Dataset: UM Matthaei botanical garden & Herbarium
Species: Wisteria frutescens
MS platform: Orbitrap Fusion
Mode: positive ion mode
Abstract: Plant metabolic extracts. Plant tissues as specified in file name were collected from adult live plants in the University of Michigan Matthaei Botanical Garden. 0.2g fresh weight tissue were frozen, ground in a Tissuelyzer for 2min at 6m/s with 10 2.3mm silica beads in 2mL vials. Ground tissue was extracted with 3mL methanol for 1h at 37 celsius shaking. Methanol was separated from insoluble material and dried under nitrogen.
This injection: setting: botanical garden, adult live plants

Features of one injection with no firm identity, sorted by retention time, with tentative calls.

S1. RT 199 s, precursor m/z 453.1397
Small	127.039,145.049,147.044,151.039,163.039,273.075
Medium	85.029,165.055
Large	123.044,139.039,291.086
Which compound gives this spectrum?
[M+H]+ of C21H24O11; a weak lead is Catechin 7-O-glucopyranoside, OCC1OC(Oc2cc(O)c3c(c2)OC(c2ccc(O)c(O)c2)C(O)C3)C(O)C(O)C1O or something close to it. Confidence 0.53.
Ranked candidates for C21H24O11 [M+H]+: Catechin 7-O-glucopyranoside, OCC1OC(Oc2cc(O)c3c(c2)OC(c2ccc(O)c(O)c2)C(O)C3)C(O)C(O)C1O (0.41); Catechin-5-O-glucoside, OCC1OC(Oc2cc(O)cc3c2CC(O)C(c2ccc(O)c(O)c2)O3)C(O)C(O)C1O (0.17); Catechin 4'-O-glucopyranoside, OCC1OC(Oc2ccc(C3Oc4cc(O)cc(O)c4CC3O)cc2O)C(O)C(O)C1O (0.07); Catechin 3'-glucoside, OCC1OC(Oc2cc(C3Oc4cc(O)cc(O)c4CC3O)ccc2O)C(O)C(O)C1O (0.05); not listed (0.30)
Assigned peaks: m/z 85.029 C4H5O2+; m/z 123.044 C7H7O2+; m/z 127.039 C6H7O3+; m/z 139.039 C7H7O3+; m/z 145.049 C6H9O4+; m/z 147.044 C9H7O2+; m/z 151.039 C8H7O3+; m/z 163.039 C9H7O3+; m/z 165.055 C9H9O3+; m/z 273.075 C15H13O5+ (C6H12O6 lost); m/z 291.086 C15H15O6+ (C6H10O5 lost)

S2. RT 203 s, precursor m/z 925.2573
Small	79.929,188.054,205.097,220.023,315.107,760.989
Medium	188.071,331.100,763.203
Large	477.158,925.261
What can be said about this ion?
[M+Na]+ of C39H50O24; a weak lead is CC1OC(OCC2OC(Oc3c(-c4ccc(O)cc4)oc4cc(OC5OC(CO)C(O)C(O)C5O)cc(O)c4c3=O)C(OC3OC(C)C(O)C(O)C3O)C(O)C2O)C(O)C(O)C1O or something close to it. Likely class: Flavonoids. Confidence 0.53.
Ranked candidates for C39H50O24 [M+Na]+: CC1OC(OCC2OC(Oc3c(-c4ccc(O)cc4)oc4cc(OC5OC(CO)C(O)C(O)C5O)cc(O)c4c3=O)C(OC3OC(C)C(O)C(O)C3O)C(O)C2O)C(O)C(O)C1O (0.13); CC1OC(OC2C(C)OC(OCC3OC(Oc4c(-c5ccc(O)cc5)oc5cc(OC6OC(CO)C(O)C(O)C6O)cc(O)c5c4=O)C(O)C(O)C3O)C(O)C2O)C(O)C(O)C1O (in silico) (0.03); not listed (0.84)
Assigned peaks: m/z 331.100 C12H20NaO9+; m/z 763.203 C33H40NaO19+ (C6H10O5 lost); m/z 925.261 C39H50NaO24+ precursor

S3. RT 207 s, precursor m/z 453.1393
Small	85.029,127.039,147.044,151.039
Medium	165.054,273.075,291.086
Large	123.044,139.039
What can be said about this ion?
[M+H]+ of C21H24O11; a weak lead is Catechin 7-O-glucopyranoside, OCC1OC(Oc2cc(O)c3c(c2)OC(c2ccc(O)c(O)c2)C(O)C3)C(O)C(O)C1O or something close to it. Likely class: Flavonoids. Confidence 0.53.
Ranked candidates for C21H24O11 [M+H]+: Catechin 7-O-glucopyranoside, OCC1OC(Oc2cc(O)c3c(c2)OC(c2ccc(O)c(O)c2)C(O)C3)C(O)C(O)C1O (0.41); Catechin-5-O-glucoside, OCC1OC(Oc2cc(O)cc3c2CC(O)C(c2ccc(O)c(O)c2)O3)C(O)C(O)C1O (0.17); Catechin 4'-O-glucopyranoside, OCC1OC(Oc2ccc(C3Oc4cc(O)cc(O)c4CC3O)cc2O)C(O)C(O)C1O (0.07); Catechin 3'-glucoside, OCC1OC(Oc2cc(C3Oc4cc(O)cc(O)c4CC3O)ccc2O)C(O)C(O)C1O (0.05); not listed (0.30)
Assigned peaks: m/z 85.029 C4H5O2+; m/z 123.044 C7H7O2+; m/z 127.039 C6H7O3+; m/z 139.039 C7H7O3+; m/z 147.044 C9H7O2+; m/z 151.039 C8H7O3+; m/z 165.054 C9H9O3+; m/z 273.075 C15H13O5+ (C6H12O6 lost); m/z 291.086 C15H15O6+ (C6H10O5 lost)

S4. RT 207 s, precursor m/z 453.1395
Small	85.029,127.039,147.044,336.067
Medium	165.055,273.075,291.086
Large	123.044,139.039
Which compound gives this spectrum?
[M+H]+ of C21H24O11; a weak lead is Catechin 7-O-glucopyranoside, OCC1OC(Oc2cc(O)c3c(c2)OC(c2ccc(O)c(O)c2)C(O)C3)C(O)C(O)C1O or something close to it. Likely class: Flavonoids. Confidence 0.53.
Ranked candidates for C21H24O11 [M+H]+: Catechin 7-O-glucopyranoside, OCC1OC(Oc2cc(O)c3c(c2)OC(c2ccc(O)c(O)c2)C(O)C3)C(O)C(O)C1O (0.40); Catechin-5-O-glucoside, OCC1OC(Oc2cc(O)cc3c2CC(O)C(c2ccc(O)c(O)c2)O3)C(O)C(O)C1O (0.17); Catechin 4'-O-glucopyranoside, OCC1OC(Oc2ccc(C3Oc4cc(O)cc(O)c4CC3O)cc2O)C(O)C(O)C1O (0.07); Catechin 3'-glucoside, OCC1OC(Oc2cc(C3Oc4cc(O)cc(O)c4CC3O)ccc2O)C(O)C(O)C1O (0.05); not listed (0.31)
Assigned peaks: m/z 85.029 C4H5O2+; m/z 123.044 C7H7O2+; m/z 127.039 C6H7O3+; m/z 139.039 C7H7O3+; m/z 147.044 C9H7O2+; m/z 165.055 C9H9O3+; m/z 273.075 C15H13O5+ (C6H12O6 lost); m/z 291.086 C15H15O6+ (C6H10O5 lost)

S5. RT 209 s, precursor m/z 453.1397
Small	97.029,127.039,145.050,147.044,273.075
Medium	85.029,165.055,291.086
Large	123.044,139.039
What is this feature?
[M+H]+ of C21H24O11; a weak lead is Catechin 7-O-glucopyranoside, OCC1OC(Oc2cc(O)c3c(c2)OC(c2ccc(O)c(O)c2)C(O)C3)C(O)C(O)C1O or something close to it. Likely class: Flavonoids. Confidence 0.52.
Ranked candidates for C21H24O11 [M+H]+: Catechin 7-O-glucopyranoside, OCC1OC(Oc2cc(O)c3c(c2)OC(c2ccc(O)c(O)c2)C(O)C3)C(O)C(O)C1O (0.40); Catechin-5-O-glucoside, OCC1OC(Oc2cc(O)cc3c2CC(O)C(c2ccc(O)c(O)c2)O3)C(O)C(O)C1O (0.17); Catechin 4'-O-glucopyranoside, OCC1OC(Oc2ccc(C3Oc4cc(O)cc(O)c4CC3O)cc2O)C(O)C(O)C1O (0.07); Catechin 3'-glucoside, OCC1OC(Oc2cc(C3Oc4cc(O)cc(O)c4CC3O)ccc2O)C(O)C(O)C1O (0.05); not listed (0.31)
Assigned peaks: m/z 85.029 C4H5O2+; m/z 97.029 C5H5O2+; m/z 123.044 C7H7O2+; m/z 127.039 C6H7O3+; m/z 139.039 C7H7O3+; m/z 145.050 C6H9O4+; m/z 147.044 C9H7O2+; m/z 165.055 C9H9O3+; m/z 273.075 C15H13O5+ (C6H12O6 lost); m/z 291.086 C15H15O6+ (C6H10O5 lost)

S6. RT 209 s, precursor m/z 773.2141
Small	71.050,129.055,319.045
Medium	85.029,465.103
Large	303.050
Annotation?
Likely formula C33H40O21 ([M+H]+, ion C33H41O21+). Likely class: Flavonoids. Confidence 1.00.
Ranked candidates for C33H40O21 [M+H]+: CC1OC(OC2C(Oc3c(-c4ccc(O)c(O)c4)oc4cc(OC5OC(CO)C(O)C(O)C5O)cc(O)c4c3=O)OC(CO)C(O)C2O)C(O)C(O)C1O (0.08); CC1OC(OCC2OC(Oc3c(-c4ccc(O)cc4)oc4cc(O)c(OC5OC(CO)C(O)C(O)C5O)c(O)c4c3=O)C(O)C(O)C2O)C(O)C(O)C1O (0.04); CC1OC(OCC2OC(Oc3cc(O)c4c(=O)c(OC5OC(CO)C(O)C(O)C5O)c(-c5ccc(O)c(O)c5)oc4c3)C(O)C(O)C2O)C(O)C(O)C1O (0.03); not listed (0.85)
Assigned peaks: m/z 71.050 C4H7O+; m/z 85.029 C4H5O2+; m/z 129.055 C6H9O3+; m/z 303.050 C15H11O7+; m/z 319.045 C15H11O8+; m/z 465.103 C21H21O12+

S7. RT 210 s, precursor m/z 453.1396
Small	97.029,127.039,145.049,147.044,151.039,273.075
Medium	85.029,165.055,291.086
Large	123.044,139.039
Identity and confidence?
[M+H]+ of C21H24O11; a weak lead is Catechin 7-O-glucopyranoside, OCC1OC(Oc2cc(O)c3c(c2)OC(c2ccc(O)c(O)c2)C(O)C3)C(O)C(O)C1O or something close to it. Likely class: Flavonoids. Confidence 0.53.
Ranked candidates for C21H24O11 [M+H]+: Catechin 7-O-glucopyranoside, OCC1OC(Oc2cc(O)c3c(c2)OC(c2ccc(O)c(O)c2)C(O)C3)C(O)C(O)C1O (0.40); Catechin-5-O-glucoside, OCC1OC(Oc2cc(O)cc3c2CC(O)C(c2ccc(O)c(O)c2)O3)C(O)C(O)C1O (0.17); Catechin 4'-O-glucopyranoside, OCC1OC(Oc2ccc(C3Oc4cc(O)cc(O)c4CC3O)cc2O)C(O)C(O)C1O (0.07); Catechin 3'-glucoside, OCC1OC(Oc2cc(C3Oc4cc(O)cc(O)c4CC3O)ccc2O)C(O)C(O)C1O (0.05); not listed (0.31)
Assigned peaks: m/z 85.029 C4H5O2+; m/z 97.029 C5H5O2+; m/z 123.044 C7H7O2+; m/z 127.039 C6H7O3+; m/z 139.039 C7H7O3+; m/z 145.049 C6H9O4+; m/z 147.044 C9H7O2+; m/z 151.039 C8H7O3+; m/z 165.055 C9H9O3+; m/z 273.075 C15H13O5+ (C6H12O6 lost); m/z 291.086 C15H15O6+ (C6H10O5 lost)

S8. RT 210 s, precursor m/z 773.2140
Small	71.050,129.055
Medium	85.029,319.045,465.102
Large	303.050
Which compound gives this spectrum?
Likely formula C33H40O21 ([M+H]+, ion C33H41O21+). Likely class: Flavonoids. Confidence 0.98.
Ranked candidates for C33H40O21 [M+H]+: CC1OC(OC2C(Oc3c(-c4ccc(O)c(O)c4)oc4cc(OC5OC(CO)C(O)C(O)C5O)cc(O)c4c3=O)OC(CO)C(O)C2O)C(O)C(O)C1O (0.08); CC1OC(OCC2OC(Oc3c(-c4ccc(O)cc4)oc4cc(O)c(OC5OC(CO)C(O)C(O)C5O)c(O)c4c3=O)C(O)C(O)C2O)C(O)C(O)C1O (0.04); CC1OC(OCC2OC(Oc3cc(O)c4c(=O)c(OC5OC(CO)C(O)C(O)C5O)c(-c5ccc(O)c(O)c5)oc4c3)C(O)C(O)C2O)C(O)C(O)C1O (0.03); not listed (0.85)
Assigned peaks: m/z 71.050 C4H7O+; m/z 85.029 C4H5O2+; m/z 129.055 C6H9O3+; m/z 303.050 C15H11O7+; m/z 319.045 C15H11O8+; m/z 465.102 C21H21O12+

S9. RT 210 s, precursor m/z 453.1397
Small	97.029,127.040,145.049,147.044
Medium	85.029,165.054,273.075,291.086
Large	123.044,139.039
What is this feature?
[M+H]+ of C21H24O11; a weak lead is Catechin 7-O-glucopyranoside, OCC1OC(Oc2cc(O)c3c(c2)OC(c2ccc(O)c(O)c2)C(O)C3)C(O)C(O)C1O or something close to it. Likely class: Flavonoids. Confidence 0.52.
Ranked candidates for C21H24O11 [M+H]+: Catechin 7-O-glucopyranoside, OCC1OC(Oc2cc(O)c3c(c2)OC(c2ccc(O)c(O)c2)C(O)C3)C(O)C(O)C1O (0.40); Catechin-5-O-glucoside, OCC1OC(Oc2cc(O)cc3c2CC(O)C(c2ccc(O)c(O)c2)O3)C(O)C(O)C1O (0.17); Catechin 4'-O-glucopyranoside, OCC1OC(Oc2ccc(C3Oc4cc(O)cc(O)c4CC3O)cc2O)C(O)C(O)C1O (0.07); Catechin 3'-glucoside, OCC1OC(Oc2cc(C3Oc4cc(O)cc(O)c4CC3O)ccc2O)C(O)C(O)C1O (0.05); not listed (0.31)
Assigned peaks: m/z 85.029 C4H5O2+; m/z 97.029 C5H5O2+; m/z 123.044 C7H7O2+; m/z 127.040 C6H7O3+; m/z 139.039 C7H7O3+; m/z 145.049 C6H9O4+; m/z 147.044 C9H7O2+; m/z 165.054 C9H9O3+; m/z 273.075 C15H13O5+ (C6H12O6 lost); m/z 291.086 C15H15O6+ (C6H10O5 lost)

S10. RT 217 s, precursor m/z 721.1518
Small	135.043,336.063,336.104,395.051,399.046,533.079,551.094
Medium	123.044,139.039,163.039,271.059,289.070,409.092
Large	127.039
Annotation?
Candidate ion formulas, none certain: C22H33N4O23+ (91% of fragment height).

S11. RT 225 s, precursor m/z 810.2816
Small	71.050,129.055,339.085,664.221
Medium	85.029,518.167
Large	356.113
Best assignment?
By mass alone: 85.029 C4H5O2+, 71.050 C4H7O+.

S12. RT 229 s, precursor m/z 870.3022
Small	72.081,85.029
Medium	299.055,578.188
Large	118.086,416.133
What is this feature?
By mass alone: 118.086 C5H12NO2+, 85.029 C4H5O2+, 72.081 C4H10N+.

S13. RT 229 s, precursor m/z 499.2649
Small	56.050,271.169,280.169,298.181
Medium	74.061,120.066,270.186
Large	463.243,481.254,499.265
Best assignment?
Precursor loses H2O to 481.254, 2 H2O to 463.243. Candidate ion formulas, none certain: C24H39N2O9+ (93% of fragment height). If C24H39N2O9+: assigned ions: 481.254 C24H37N2O8+, 463.243 C24H35N2O7+, 271.169 C18H23O2+, 270.186 C18H24NO+, 120.066 C4H10NO3+, 74.061 C3H8NO+, 56.050 C3H6N+.

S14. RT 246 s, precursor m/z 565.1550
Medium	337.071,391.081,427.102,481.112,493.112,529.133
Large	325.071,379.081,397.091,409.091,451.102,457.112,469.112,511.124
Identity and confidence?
Composition C26H29O14+; not identified further. Confidence 1.00.
Assigned peaks: m/z 325.071 C18H13O6+; m/z 337.071 C19H13O6+; m/z 397.091 C21H17O8+ (C5H12O6 lost); m/z 427.102 C22H19O9+ (C4H10O5 lost); m/z 451.102 C24H19O9+ (C2H10O5 lost); m/z 457.112 C23H21O10+ (C3H8O4 lost); m/z 469.112 C24H21O10+ (C2H8O4 lost); m/z 481.112 C25H21O10+ (CH8O4 lost); m/z 493.112 C26H21O10+ (H8O4 lost); m/z 511.124 C26H23O11+ (3 H2O lost); m/z 529.133 C26H25O12+ (2 H2O lost)

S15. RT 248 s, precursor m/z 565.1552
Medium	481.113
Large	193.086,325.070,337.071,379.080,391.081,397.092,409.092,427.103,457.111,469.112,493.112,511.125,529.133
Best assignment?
Composition C26H29O14+; not identified further. Likely class: Flavonoids. Confidence 1.00.
Assigned peaks: m/z 193.086 C11H13O3+; m/z 325.070 C18H13O6+; m/z 337.071 C19H13O6+; m/z 397.092 C21H17O8+ (C5H12O6 lost); m/z 427.103 C22H19O9+ (C4H10O5 lost); m/z 457.111 C23H21O10+ (C3H8O4 lost); m/z 469.112 C24H21O10+ (C2H8O4 lost); m/z 481.113 C25H21O10+ (CH8O4 lost); m/z 493.112 C26H21O10+ (H8O4 lost); m/z 511.125 C26H23O11+ (3 H2O lost); m/z 529.133 C26H25O12+ (2 H2O lost)

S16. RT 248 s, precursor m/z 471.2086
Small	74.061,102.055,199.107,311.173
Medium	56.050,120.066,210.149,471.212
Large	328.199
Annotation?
Ion formula probably C25H31N2O7+. A better scan would help confirm this.

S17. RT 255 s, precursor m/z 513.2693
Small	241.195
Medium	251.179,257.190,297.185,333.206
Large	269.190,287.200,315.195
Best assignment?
Likely formula C26H40O10 ([M+H]+, ion C26H41O10+). Likely class: Prenol lipids. Confidence 0.86.
Assigned peaks: m/z 241.195 C18H25+; m/z 251.179 C19H23+; m/z 257.190 C18H25O+; m/z 269.190 C19H25O+; m/z 287.200 C19H27O2+; m/z 315.195 C20H27O3+ (C6H14O7 lost); m/z 333.206 C20H29O4+ (C6H12O6 lost)

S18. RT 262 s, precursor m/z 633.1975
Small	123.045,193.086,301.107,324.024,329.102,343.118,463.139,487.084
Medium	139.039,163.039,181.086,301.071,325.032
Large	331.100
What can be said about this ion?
Composition C34H33O12+; not identified further. A better scan would help confirm this.

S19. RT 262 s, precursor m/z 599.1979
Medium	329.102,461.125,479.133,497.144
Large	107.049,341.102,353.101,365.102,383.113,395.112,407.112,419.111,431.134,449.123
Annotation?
Likely Phloretin + C-Hex, C-Hex, O=C(CCc1ccc(O)cc1)c1c(O)c(C2OC(CO)C(O)C(O)C2O)c(O)c(C2OC(CO)C(O)C(O)C2O)c1O (C27H34O15, [M+H]+). Likely class: Linear 1,3-diarylpropanoids. Confidence 0.75.
Ranked candidates for C27H34O15 [M+H]+: Phloretin + C-Hex, C-Hex, O=C(CCc1ccc(O)cc1)c1c(O)c(C2OC(CO)C(O)C(O)C2O)c(O)c(C2OC(CO)C(O)C(O)C2O)c1O (0.75); O=C(CCc1cc(C2OC(CO)C(O)C(O)C2O)c(O)c(C2OC(CO)C(O)C(O)C2O)c1)c1c(O)cc(O)cc1O (0.04); not listed (0.21)
Assigned peaks: m/z 107.049 C7H7O+ hydroxybenzyl; m/z 329.102 C18H17O6+; m/z 341.102 C19H17O6+; m/z 419.111 C24H19O7+ (C3H16O8 lost); m/z 431.134 C22H23O9+ (C5H12O6 lost); m/z 449.123 C25H21O8+ (C2H14O7 lost); m/z 479.133 C26H23O9+ (CH12O6 lost); m/z 497.144 C26H25O10+ (CH10O5 lost)

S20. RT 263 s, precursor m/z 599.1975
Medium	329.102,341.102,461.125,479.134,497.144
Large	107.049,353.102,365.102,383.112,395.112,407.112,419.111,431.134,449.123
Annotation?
Likely Phloretin + C-Hex, C-Hex, O=C(CCc1ccc(O)cc1)c1c(O)c(C2OC(CO)C(O)C(O)C2O)c(O)c(C2OC(CO)C(O)C(O)C2O)c1O (C27H34O15, [M+H]+). Likely class: Linear 1,3-diarylpropanoids. Confidence 0.75.
Ranked candidates for C27H34O15 [M+H]+: Phloretin + C-Hex, C-Hex, O=C(CCc1ccc(O)cc1)c1c(O)c(C2OC(CO)C(O)C(O)C2O)c(O)c(C2OC(CO)C(O)C(O)C2O)c1O (0.75); O=C(CCc1cc(C2OC(CO)C(O)C(O)C2O)c(O)c(C2OC(CO)C(O)C(O)C2O)c1)c1c(O)cc(O)cc1O (0.04); not listed (0.21)
Assigned peaks: m/z 107.049 C7H7O+ hydroxybenzyl; m/z 329.102 C18H17O6+; m/z 341.102 C19H17O6+; m/z 419.111 C24H19O7+ (C3H16O8 lost); m/z 431.134 C22H23O9+ (C5H12O6 lost); m/z 449.123 C25H21O8+ (C2H14O7 lost); m/z 479.134 C26H23O9+ (CH12O6 lost); m/z 497.144 C26H25O10+ (CH10O5 lost)

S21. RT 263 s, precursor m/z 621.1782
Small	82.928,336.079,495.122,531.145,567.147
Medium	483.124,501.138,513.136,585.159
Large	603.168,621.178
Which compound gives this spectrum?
[M+Na]+ of C27H34O15; best candidate, uncertain: Phloretin + C-Hex, C-Hex, O=C(CCc1ccc(O)cc1)c1c(O)c(C2OC(CO)C(O)C(O)C2O)c(O)c(C2OC(CO)C(O)C(O)C2O)c1O. Confidence 0.51.
Ranked candidates for C27H34O15 [M+Na]+: Phloretin + C-Hex, C-Hex, O=C(CCc1ccc(O)cc1)c1c(O)c(C2OC(CO)C(O)C(O)C2O)c(O)c(C2OC(CO)C(O)C(O)C2O)c1O (0.51); O=C(CCc1cc(C2OC(CO)C(O)C(O)C2O)c(O)c(C2OC(CO)C(O)C(O)C2O)c1)c1c(O)cc(O)cc1O (0.08); O=C(CCc1ccc(O)c(C2OC(CO)C(O)C(O)C2O)c1C1OC(CO)C(O)C(O)C1O)c1c(O)cc(O)cc1O (0.06); O=C(CCc1cccc(O)c1)c1c(O)c(C2OC(CO)C(O)C(O)C2O)c(O)c(C2OC(CO)C(O)C(O)C2O)c1O (in silico) (0.05); not listed (0.30)
Assigned peaks: m/z 483.124 C23H24NaO10+ (C4H10O5 lost); m/z 531.145 C24H28NaO12+ (C3H6O3 lost); m/z 603.168 C27H32NaO14+ (H2O lost); m/z 621.178 C27H34NaO15+ precursor

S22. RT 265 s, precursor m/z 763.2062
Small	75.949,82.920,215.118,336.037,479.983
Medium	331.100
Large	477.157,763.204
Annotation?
[M+Na]+ of C33H40O19; probably Clitorin, CC1OC(OCC2OC(Oc3c(-c4ccc(O)cc4)oc4cc(O)cc(O)c4c3=O)C(OC3OC(C)C(O)C(O)C3O)C(O)C2O)C(O)C(O)C1O or a near isomer. Likely class: Flavonoids. Confidence 0.74.
Ranked candidates for C33H40O19 [M+Na]+: CC1OC(OCC2OC(Oc3c(-c4ccc(O)cc4)oc4cc(O)cc(O)c4c3=O)C(O)C(OC3OC(C)C(O)C(O)C3O)C2O)C(O)C(O)C1O (0.22); CC1OC(OC2C(C)OC(OCC3OC(Oc4c(-c5ccc(O)cc5)oc5cc(O)cc(O)c5c4=O)C(O)C(O)C3O)C(O)C2O)C(O)C(O)C1O (0.13); Clitorin, CC1OC(OCC2OC(Oc3c(-c4ccc(O)cc4)oc4cc(O)cc(O)c4c3=O)C(OC3OC(C)C(O)C(O)C3O)C(O)C2O)C(O)C(O)C1O (0.11); CC1OC(Oc2c(-c3ccc(O)cc3)oc3cc(O)cc(O)c3c2=O)C(OC2OC(CC3OC(CO)C(O)C(O)C3O)C(O)C(O)C2O)C(O)C1O (0.05); not listed (0.49)

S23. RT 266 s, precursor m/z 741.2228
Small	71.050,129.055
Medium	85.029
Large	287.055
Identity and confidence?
[M+H]+ of C33H40O19; a weak lead is CC1OC(Oc2c(-c3ccc(O)cc3)oc3cc(OC4OC(CO)C(O)C(O)C4OC4OC(C)C(O)C(O)C4O)cc(O)c3c2=O)C(O)C(O)C1O or something close to it. Likely class: Flavonoids. Confidence 0.53.
Ranked candidates for C33H40O19 [M+H]+: Kaempferol-3-Glucoside-2''-Rhamnoside-7-Rhamnoside, CC1OC(Oc2cc(O)c3c(=O)c(OC4OC(CO)C(O)C(O)C4OC4OC(C)C(O)C(O)C4O)c(-c4ccc(O)cc4)oc3c2)C(O)C(O)C1O (0.16); CC1OC(Oc2cc(O)c3c(=O)c(OC4OC(C)C(O)C(O)C4OC4OC(CO)C(O)C(O)C4O)c(-c4ccc(O)cc4)oc3c2)C(O)C(O)C1O (0.10); CC1OC(Oc2c(-c3ccc(O)cc3)oc3cc(OC4OC(CO)C(O)C(O)C4OC4OC(C)C(O)C(O)C4O)cc(O)c3c2=O)C(O)C(O)C1O (0.09); CC1OC(Oc2cc(O)c3c(=O)c(OC4OC(C)C(OC5OC(CO)C(O)C(O)C5O)C(O)C4O)c(-c4ccc(O)cc4)oc3c2)C(O)C(O)C1O (0.08); not listed (0.57)
Assigned peaks: m/z 71.050 C4H7O+; m/z 85.029 C4H5O2+; m/z 129.055 C6H9O3+; m/z 287.055 C15H11O6+

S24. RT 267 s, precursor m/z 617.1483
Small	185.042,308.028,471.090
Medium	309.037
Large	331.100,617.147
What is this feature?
[M+Na]+ of C27H30O15; probably kaempferol-3-O-rutinoside, CC1OC(OCC2OC(Oc3c(-c4ccc(O)cc4)oc4cc(O)cc(O)c4c3=O)C(O)C(O)C2O)C(O)C(O)C1O or a near isomer. Likely class: Flavonoids. Confidence 0.83.
Ranked candidates for C27H30O15 [M+Na]+: kaempferol-3-O-rutinoside, CC1OC(OCC2OC(Oc3c(-c4ccc(O)cc4)oc4cc(O)cc(O)c4c3=O)C(O)C(O)C2O)C(O)C(O)C1O (0.83); not listed (0.17)
Assigned peaks: m/z 185.042 C6H10NaO5+; m/z 309.037 C15H10NaO6+; m/z 331.100 C12H20NaO9+; m/z 471.090 C21H20NaO11+ (C6H10O4 lost); m/z 617.147 C27H30NaO15+ precursor

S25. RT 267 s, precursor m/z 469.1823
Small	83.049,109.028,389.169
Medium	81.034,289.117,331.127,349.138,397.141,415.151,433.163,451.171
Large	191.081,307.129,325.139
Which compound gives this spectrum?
Ion formula probably C21H29N2O10+. Confidence 0.85.
Assigned peaks: m/z 81.034 C5H5O+; m/z 83.049 C5H7O+; m/z 109.028 C6H5O2+; m/z 191.081 C10H11N2O2+; m/z 289.117 C15H17N2O4+ (C6H12O6 lost); m/z 307.129 C15H19N2O5+ (C6H10O5 lost); m/z 325.139 C15H21N2O6+ (C6H8O4 lost); m/z 331.127 C17H19N2O5+ (C4H10O5 lost); m/z 349.138 C17H21N2O6+ (C4H8O4 lost); m/z 389.169 C20H25N2O6+ (CH4O4 lost); m/z 397.141 C21H21N2O6+ (H8O4 lost); m/z 415.151 C21H23N2O7+ (3 H2O lost); m/z 433.163 C21H25N2O8+ (2 H2O lost); m/z 451.171 C21H27N2O9+ (H2O lost)

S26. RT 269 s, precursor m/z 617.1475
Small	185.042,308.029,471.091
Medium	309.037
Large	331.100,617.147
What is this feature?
[M+Na]+ of C27H30O15; probably kaempferol-3-O-rutinoside, CC1OC(OCC2OC(Oc3c(-c4ccc(O)cc4)oc4cc(O)cc(O)c4c3=O)C(O)C(O)C2O)C(O)C(O)C1O or a near isomer. Confidence 0.83.
Ranked candidates for C27H30O15 [M+Na]+: kaempferol-3-O-rutinoside, CC1OC(OCC2OC(Oc3c(-c4ccc(O)cc4)oc4cc(O)cc(O)c4c3=O)C(O)C(O)C2O)C(O)C(O)C1O (0.83); not listed (0.17)
Assigned peaks: m/z 185.042 C6H10NaO5+; m/z 309.037 C15H10NaO6+; m/z 331.100 C12H20NaO9+; m/z 471.091 C21H20NaO11+ (C6H10O4 lost); m/z 617.147 C27H30NaO15+ precursor

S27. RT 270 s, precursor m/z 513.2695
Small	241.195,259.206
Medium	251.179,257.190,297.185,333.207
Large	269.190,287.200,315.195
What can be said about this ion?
Likely formula C26H40O10 ([M+H]+, ion C26H41O10+). Confidence 0.86.
Assigned peaks: m/z 241.195 C18H25+; m/z 251.179 C19H23+; m/z 257.190 C18H25O+; m/z 259.206 C18H27O+; m/z 269.190 C19H25O+; m/z 287.200 C19H27O2+; m/z 315.195 C20H27O3+ (C6H14O7 lost); m/z 333.207 C20H29O4+ (C6H12O6 lost)

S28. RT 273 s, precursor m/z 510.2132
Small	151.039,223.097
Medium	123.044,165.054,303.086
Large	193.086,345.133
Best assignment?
Candidate ion formulas, none certain: C28H32NO8+ (89% of fragment height).

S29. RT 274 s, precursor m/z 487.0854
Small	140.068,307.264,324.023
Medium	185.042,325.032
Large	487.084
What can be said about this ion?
[M+Na]+ of C21H20O12; a weak lead is Hyperoside, O=c1c(OC2OC(CO)C(O)C(O)C2O)c(-c2ccc(O)c(O)c2)oc2cc(O)cc(O)c12 or something close to it. Likely class: Flavonoids. Confidence 0.64.
Ranked candidates for C21H20O12 [M+Na]+: Hyperoside, O=c1c(OC2OC(CO)C(O)C(O)C2O)c(-c2ccc(O)c(O)c2)oc2cc(O)cc(O)c12 (0.64); Isoquercitroside, O=c1c(OC2OC(C(O)CO)C(O)C2O)c(-c2ccc(O)c(O)c2)oc2cc(O)cc(O)c12 (0.08); not listed (0.28)
Assigned peaks: m/z 185.042 C6H10NaO5+; m/z 324.023 C15H9NaO7+•; m/z 325.032 C15H10NaO7+ (C6H10O5 lost); m/z 487.084 C21H20NaO12+ precursor
